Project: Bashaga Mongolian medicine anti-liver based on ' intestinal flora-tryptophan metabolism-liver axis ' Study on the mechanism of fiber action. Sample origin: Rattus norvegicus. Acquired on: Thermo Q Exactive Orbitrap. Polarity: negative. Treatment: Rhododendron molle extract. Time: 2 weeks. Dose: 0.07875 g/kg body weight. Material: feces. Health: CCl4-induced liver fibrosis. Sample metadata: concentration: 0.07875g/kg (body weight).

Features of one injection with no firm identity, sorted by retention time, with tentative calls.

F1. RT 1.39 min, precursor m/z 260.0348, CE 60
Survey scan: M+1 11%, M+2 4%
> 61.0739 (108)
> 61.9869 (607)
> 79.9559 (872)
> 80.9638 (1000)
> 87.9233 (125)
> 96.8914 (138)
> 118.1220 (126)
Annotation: Likely inorganic or metal-containing ion.

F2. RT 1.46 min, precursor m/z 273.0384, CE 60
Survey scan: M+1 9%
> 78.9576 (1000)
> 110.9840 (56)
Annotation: Ion formula probably C7H14O9P-. This scan alone may not settle the call.

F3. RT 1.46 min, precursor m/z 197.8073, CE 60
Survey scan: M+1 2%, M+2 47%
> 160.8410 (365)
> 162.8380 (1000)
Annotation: Likely inorganic or metal-containing ion. This scan alone may not settle the call.

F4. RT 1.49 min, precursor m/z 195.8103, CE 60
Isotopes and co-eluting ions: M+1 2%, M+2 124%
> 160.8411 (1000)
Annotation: Likely inorganic or metal-containing ion.

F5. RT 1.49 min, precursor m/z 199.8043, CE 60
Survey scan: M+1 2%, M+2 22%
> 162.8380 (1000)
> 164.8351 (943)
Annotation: Likely inorganic or metal-containing ion. This scan alone may not settle the call.

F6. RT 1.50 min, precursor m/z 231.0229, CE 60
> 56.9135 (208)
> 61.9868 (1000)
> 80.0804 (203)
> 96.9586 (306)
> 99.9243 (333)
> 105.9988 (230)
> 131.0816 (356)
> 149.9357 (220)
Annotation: Likely inorganic or metal-containing ion.

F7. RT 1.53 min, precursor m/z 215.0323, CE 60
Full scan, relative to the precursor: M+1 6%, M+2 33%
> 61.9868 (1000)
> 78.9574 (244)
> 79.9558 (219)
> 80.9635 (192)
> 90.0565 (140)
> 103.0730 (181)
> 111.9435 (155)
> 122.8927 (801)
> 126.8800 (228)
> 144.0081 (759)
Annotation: Likely inorganic or metal-containing ion.

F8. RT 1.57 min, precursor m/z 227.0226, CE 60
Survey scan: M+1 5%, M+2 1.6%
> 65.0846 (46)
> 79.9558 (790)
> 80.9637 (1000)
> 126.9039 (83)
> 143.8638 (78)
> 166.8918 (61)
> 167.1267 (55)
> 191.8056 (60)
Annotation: Composition C6H11O7S-; not identified further. This scan alone may not settle the call.

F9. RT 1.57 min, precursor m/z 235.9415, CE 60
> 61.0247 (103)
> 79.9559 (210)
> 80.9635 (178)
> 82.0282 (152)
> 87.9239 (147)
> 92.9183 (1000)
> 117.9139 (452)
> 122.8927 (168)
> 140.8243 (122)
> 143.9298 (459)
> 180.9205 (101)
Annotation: Likely inorganic or metal-containing ion.

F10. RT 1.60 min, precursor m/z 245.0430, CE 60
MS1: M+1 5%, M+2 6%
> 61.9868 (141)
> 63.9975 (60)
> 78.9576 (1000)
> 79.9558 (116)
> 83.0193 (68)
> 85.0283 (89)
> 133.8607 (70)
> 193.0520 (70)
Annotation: Composition C6H14O8P-; not identified further. This scan alone may not settle the call.

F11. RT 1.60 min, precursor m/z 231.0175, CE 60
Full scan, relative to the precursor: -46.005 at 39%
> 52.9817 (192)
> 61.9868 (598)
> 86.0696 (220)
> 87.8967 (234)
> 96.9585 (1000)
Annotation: Likely inorganic or metal-containing ion.

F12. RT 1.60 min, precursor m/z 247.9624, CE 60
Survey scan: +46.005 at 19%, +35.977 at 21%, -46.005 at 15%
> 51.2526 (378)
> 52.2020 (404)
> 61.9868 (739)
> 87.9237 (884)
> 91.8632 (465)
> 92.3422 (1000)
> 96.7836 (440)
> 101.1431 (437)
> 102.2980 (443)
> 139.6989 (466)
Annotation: Likely inorganic or metal-containing ion. This scan alone may not settle the call.

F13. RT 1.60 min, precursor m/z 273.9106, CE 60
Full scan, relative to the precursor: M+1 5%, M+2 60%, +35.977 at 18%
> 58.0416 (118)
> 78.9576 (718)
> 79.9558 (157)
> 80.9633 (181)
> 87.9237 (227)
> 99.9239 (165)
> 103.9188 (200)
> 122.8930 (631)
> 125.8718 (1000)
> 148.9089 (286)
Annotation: Likely inorganic or metal-containing ion.

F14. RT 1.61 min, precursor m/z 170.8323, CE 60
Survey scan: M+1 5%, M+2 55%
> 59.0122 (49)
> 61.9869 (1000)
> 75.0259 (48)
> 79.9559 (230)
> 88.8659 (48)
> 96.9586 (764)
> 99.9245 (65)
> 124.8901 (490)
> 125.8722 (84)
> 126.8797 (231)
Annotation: Likely inorganic or metal-containing ion.

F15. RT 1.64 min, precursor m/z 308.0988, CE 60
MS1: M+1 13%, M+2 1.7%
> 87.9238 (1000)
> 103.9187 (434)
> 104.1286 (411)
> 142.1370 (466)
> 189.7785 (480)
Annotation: Ion formula probably C11H18NO9-. Some main peaks are unassigned, so the spectrum may be mixed.

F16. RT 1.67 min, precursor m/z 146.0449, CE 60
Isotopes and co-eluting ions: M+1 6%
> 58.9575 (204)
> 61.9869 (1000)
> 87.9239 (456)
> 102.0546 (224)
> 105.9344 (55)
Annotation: Ion formula probably C5H8NO4-.

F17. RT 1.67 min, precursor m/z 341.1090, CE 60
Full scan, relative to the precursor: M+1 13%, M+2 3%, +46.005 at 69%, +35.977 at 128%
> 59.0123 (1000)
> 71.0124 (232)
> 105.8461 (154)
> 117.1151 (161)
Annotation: Ion C12H21O11-, likely [M-H]- of C12H22O11; structure open. Some main peaks are unassigned, so the spectrum may be mixed.

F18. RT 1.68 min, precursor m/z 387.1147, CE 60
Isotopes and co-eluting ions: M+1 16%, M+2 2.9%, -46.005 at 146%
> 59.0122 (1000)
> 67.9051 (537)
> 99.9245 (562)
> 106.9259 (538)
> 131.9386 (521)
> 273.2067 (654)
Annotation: Composition C13H23O13-; not identified further. This scan alone may not settle the call. Some main peaks are unassigned, so the spectrum may be mixed.

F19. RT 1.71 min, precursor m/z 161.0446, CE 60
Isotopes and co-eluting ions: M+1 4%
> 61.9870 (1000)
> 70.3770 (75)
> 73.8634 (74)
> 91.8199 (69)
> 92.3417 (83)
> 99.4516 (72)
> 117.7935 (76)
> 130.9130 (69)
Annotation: Likely inorganic or metal-containing ion. This scan alone may not settle the call.

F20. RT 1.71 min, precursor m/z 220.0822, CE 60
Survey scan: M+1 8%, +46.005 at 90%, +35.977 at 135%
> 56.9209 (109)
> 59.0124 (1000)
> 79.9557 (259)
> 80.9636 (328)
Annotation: Ion formula probably C8H14NO6-.

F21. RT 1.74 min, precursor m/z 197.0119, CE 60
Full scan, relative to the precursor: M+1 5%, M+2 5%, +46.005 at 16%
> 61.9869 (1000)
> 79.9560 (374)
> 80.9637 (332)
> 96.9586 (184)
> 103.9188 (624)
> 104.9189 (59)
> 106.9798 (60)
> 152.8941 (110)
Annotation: Likely inorganic or metal-containing ion.

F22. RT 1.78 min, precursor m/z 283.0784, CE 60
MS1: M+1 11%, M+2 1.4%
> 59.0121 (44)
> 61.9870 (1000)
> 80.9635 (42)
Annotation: Likely inorganic or metal-containing ion. This scan alone may not settle the call.

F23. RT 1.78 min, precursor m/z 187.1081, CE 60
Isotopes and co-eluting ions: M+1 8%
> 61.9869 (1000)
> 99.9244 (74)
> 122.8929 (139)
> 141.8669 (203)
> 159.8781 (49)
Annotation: Likely inorganic or metal-containing ion.

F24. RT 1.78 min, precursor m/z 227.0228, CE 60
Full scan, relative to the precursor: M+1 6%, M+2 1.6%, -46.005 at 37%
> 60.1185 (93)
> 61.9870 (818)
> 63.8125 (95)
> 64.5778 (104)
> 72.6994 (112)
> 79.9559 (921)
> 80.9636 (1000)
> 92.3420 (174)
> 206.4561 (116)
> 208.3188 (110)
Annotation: Likely inorganic or metal-containing ion.

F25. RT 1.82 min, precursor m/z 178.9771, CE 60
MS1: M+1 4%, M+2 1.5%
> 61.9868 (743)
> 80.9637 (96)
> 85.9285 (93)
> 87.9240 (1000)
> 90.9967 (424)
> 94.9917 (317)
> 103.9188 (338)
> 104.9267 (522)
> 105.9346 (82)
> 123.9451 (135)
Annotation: Likely inorganic or metal-containing ion.

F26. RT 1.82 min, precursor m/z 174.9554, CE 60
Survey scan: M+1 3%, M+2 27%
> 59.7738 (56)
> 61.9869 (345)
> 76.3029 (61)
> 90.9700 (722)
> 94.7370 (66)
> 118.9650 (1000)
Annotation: Likely inorganic or metal-containing ion.

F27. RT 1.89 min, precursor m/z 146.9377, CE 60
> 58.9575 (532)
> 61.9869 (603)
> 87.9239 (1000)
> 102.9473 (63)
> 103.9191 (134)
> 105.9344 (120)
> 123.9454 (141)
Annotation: Likely inorganic or metal-containing ion. The spectrum may be mixed.

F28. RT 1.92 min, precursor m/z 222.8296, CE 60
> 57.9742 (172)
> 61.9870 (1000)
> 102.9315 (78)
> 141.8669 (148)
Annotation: Likely inorganic or metal-containing ion. This scan alone may not settle the call. The spectrum may be mixed.

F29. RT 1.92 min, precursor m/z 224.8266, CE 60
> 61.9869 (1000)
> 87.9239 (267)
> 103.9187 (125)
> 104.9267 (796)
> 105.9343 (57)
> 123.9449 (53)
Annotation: Likely inorganic or metal-containing ion. The spectrum may be mixed.
